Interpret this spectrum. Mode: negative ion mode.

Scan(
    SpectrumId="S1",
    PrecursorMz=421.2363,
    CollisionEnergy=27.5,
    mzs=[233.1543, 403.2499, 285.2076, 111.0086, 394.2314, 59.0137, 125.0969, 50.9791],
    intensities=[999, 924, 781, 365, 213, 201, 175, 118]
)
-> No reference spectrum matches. No confident formula. Low-mass fragments fit 125.0969 C8H13O-, 111.0086 C5H3O3-, 59.0137 C2H3O2-.

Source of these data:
Organism listed for the study: Taxus wallichiana var. chinensis
MS platform: Q Exactive
Data set: Reference metabolome of Taxus wallichiana var. chinensis, several tissues, redundant spectra removed
